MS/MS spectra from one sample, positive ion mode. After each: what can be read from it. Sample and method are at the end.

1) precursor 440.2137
strong (>30%): 70.0654 [C4H8N+]
medium (5-30%): 338.1897 337.1867 [C16H25N4O4+] 266.1134 [C12H16N3O4+] 169.1336 [C9H17N2O+] 86.0965 [C5H12N+] 72.0811 [C4H10N+]
weak (<5%): 385.9562 365.1832 325.1304 323.8189 272.1604 267.1179 238.1189 213.1231 185.0931 183.0764 170.1365 147.0764 136.0762 129.1025 [C6H13N2O+] 127.0866 120.0810 116.0708 110.0714 84.0808 84.0445 71.0688
Annotation: Ion C19H30N5O7+, likely [M+H]+ of C19H29N5O7; structure open. This scan alone may not settle the call. (p = 0.90). Elutes at 1.7 min.
Chance of each structure for C19H29N5O7 [M+H]+: CC(C)C(NC(=O)C1CCCN1C(=O)CNC(=O)C1CCC(=O)N1)C(=O)NCC(=O)O (in silico) (0.18) | none of these (0.82)

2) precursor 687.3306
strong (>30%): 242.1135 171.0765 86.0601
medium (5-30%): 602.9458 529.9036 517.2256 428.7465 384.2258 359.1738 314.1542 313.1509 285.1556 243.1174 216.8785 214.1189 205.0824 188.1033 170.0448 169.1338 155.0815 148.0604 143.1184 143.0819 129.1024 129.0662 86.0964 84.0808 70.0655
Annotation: Fragments with one fitting formula: 171.0765 C7H11N2O3+, 169.1338 C9H17N2O+, 155.0815 C7H11N2O2+, 148.0604 C5H10NO4+, 143.1184 C7H15N2O+, 143.0819 C6H11N2O2+, 129.1024 C6H13N2O+, 129.0662 C5H9N2O2+, 86.0964 C5H12N+, 86.0601 C4H8NO+, 84.0808 C5H10N+, 70.0655 C4H8N+. No confident formula. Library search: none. Elutes at 1.9 min.

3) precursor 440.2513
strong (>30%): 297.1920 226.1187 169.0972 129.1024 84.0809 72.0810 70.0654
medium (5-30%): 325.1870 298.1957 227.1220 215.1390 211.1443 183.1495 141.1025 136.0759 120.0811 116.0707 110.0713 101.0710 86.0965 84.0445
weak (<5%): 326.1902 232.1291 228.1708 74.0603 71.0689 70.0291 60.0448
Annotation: Fragments with one fitting formula: 169.0972 C8H13N2O2+, 141.1025 C7H13N2O+, 136.0759 C8H10NO+, 129.1024 C6H13N2O+, 120.0811 C8H10N+, 116.0707 C5H10NO2+, 110.0713 C5H8N3+, 101.0710 C4H9N2O+, 86.0965 C5H12N+, 84.0809 C5H10N+, 84.0445 C4H6NO+, 72.0810 C4H10N+, 70.0654 C4H8N+. No confident formula. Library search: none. Elutes at 2.0 min.

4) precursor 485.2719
strong (>30%): 342.2134 [C15H28N5O4+] 271.1399 [C11H19N4O4+] 183.1495 [C10H19N2O+] 129.1024 [C6H13N2O+] 116.0707 [C5H10NO2+] 86.0965 [C5H12N+] 72.0810 [C4H10N+] 70.0654 [C4H8N+]
medium (5-30%): 370.2083 [C16H28N5O5+] 343.2167 338.1813 325.1869 [C15H25N4O4+] 268.1654 [C13H22N3O3+] 243.1449 [C10H19N4O3+] 214.1190 [C9H16N3O3+] 211.1444 [C11H19N2O2+] 186.1241 [C8H16N3O2+] 169.0972 [C8H13N2O2+] 157.0971 [C7H13N2O2+] 141.1023 [C7H13N2O+] 136.0760 [C8H10NO+] 120.0807 [C8H10N+] 110.0713 [C5H8N3+] 102.0550 [C4H8NO2+] 101.0710 [C4H9N2O+] 86.0600 [C4H8NO+] 84.0808 [C5H10N+] 84.0444 [C4H6NO+]
Annotation: Ion C21H37N6O7+, likely [M+H]+ of C21H36N6O7; structure open. This scan alone may not settle the call. (p = 0.73). Elutes at 2.3 min.
Chance of each structure for C21H36N6O7 [M+H]+: CC(C)C(NC(=O)CN)C(=O)NCC(=O)NC(C(=O)N1CCCC1C(=O)NCC(=O)O)C(C)C (in silico) (0.13) | none of these (0.87)

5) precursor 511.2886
strong (>30%): 283.1400 [C12H19N4O4+] 169.0972 [C8H13N2O2+] 86.0965 [C5H12N+] 70.0654 [C4H8N+]
medium (5-30%): 396.2239 [C18H30N5O5+] 368.2294 [C17H30N5O4+] 284.1432 267.1676 213.1238 [C10H17N2O3+] 200.1395 [C9H18N3O2+] 186.0877 [C7H12N3O3+] 141.1024 [C7H13N2O+] 129.1024 [C6H13N2O+] 116.0707 [C5H10NO2+] 110.0714 [C5H8N3+] 87.0553 [C3H7N2O+] 86.0600 [C4H8NO+] 84.0809 [C5H10N+] 84.0444 [C4H6NO+] 72.0810 [C4H10N+]
weak (<5%): 369.2324 228.1344 [C10H18N3O3+] 183.1132 [C9H15N2O2+] 170.1005 136.0758 [C8H10NO+] 127.0870 120.0809 [C8H10N+] 102.0552
Annotation: Ion C23H39N6O7+, likely [M+H]+ of C23H38N6O7; structure open. (p = 0.72). Elutes at 2.3 min.
Chance of each structure for C23H38N6O7 [M+H]+: CCC(C)C(NC(=O)C(CC(N)=O)NC(=O)C(C)NC(=O)C1CCCN1)C(=O)N1CCCC1C(=O)O (in silico) (0.10) | none of these (0.90)

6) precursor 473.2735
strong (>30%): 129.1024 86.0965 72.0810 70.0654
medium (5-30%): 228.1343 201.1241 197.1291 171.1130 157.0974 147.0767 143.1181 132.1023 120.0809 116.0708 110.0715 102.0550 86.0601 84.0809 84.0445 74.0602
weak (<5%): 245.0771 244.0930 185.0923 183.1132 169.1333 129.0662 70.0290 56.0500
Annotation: Fragments with one fitting formula: 171.1130 C8H15N2O2+, 157.0974 C7H13N2O2+, 147.0767 C5H11N2O3+, 143.1181 C7H15N2O+, 132.1023 C6H14NO2+, 129.1024 C6H13N2O+, 120.0809 C8H10N+, 116.0708 C5H10NO2+, 110.0715 C5H8N3+, 102.0550 C4H8NO2+, 86.0965 C5H12N+, 86.0601 C4H8NO+, 84.0809 C5H10N+, 84.0445 C4H6NO+, 74.0602 C3H8NO+, 72.0810 C4H10N+, 70.0654 C4H8N+. No confident formula. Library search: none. Elutes at 2.3 min.

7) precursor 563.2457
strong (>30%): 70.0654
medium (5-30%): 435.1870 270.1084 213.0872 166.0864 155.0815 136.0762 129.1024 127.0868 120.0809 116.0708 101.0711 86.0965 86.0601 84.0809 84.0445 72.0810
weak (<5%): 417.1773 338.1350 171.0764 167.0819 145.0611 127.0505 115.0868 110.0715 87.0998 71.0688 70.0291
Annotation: Fragments with one fitting formula: 155.0815 C7H11N2O2+, 136.0762 C8H10NO+, 129.1024 C6H13N2O+, 127.0868 C6H11N2O+, 120.0809 C8H10N+, 116.0708 C5H10NO2+, 101.0711 C4H9N2O+, 86.0965 C5H12N+, 86.0601 C4H8NO+, 84.0809 C5H10N+, 84.0445 C4H6NO+, 72.0810 C4H10N+, 70.0654 C4H8N+. Formula candidates: C25H35N6O9+ 0.25. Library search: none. Elutes at 2.3 min.

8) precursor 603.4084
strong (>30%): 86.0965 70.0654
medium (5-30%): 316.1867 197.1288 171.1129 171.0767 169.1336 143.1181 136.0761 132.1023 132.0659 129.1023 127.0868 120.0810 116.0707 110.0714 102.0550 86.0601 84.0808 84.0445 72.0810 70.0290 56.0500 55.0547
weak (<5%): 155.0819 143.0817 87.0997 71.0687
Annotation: Fragments with one fitting formula: 171.1129 C8H15N2O2+, 171.0767 C7H11N2O3+, 169.1336 C9H17N2O+, 143.1181 C7H15N2O+, 136.0761 C8H10NO+, 132.1023 C6H14NO2+, 132.0659 C5H10NO3+, 129.1023 C6H13N2O+, 127.0868 C6H11N2O+, 120.0810 C8H10N+, 116.0707 C5H10NO2+, 110.0714 C5H8N3+, 102.0550 C4H8NO2+, 86.0965 C5H12N+, 86.0601 C4H8NO+, 84.0808 C5H10N+, 84.0445 C4H6NO+, 72.0810 C4H10N+, 70.0654 C4H8N+, 70.0290 C3H4NO+, 56.0500 C3H6N+, 55.0547 C4H7+. Formula candidates: C28H55N6O8+ 0.36. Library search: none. Elutes at 2.6 min.

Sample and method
Organism: Bacteroides dorei
Mass spectrometer: Q Exactive
Preparation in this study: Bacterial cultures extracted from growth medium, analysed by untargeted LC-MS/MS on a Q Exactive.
Strain: G000156075 | Phocaeicola dorei DSM 17855
Time: 72 h
Treatment: bile acids added
Material: bacterial culture
Title: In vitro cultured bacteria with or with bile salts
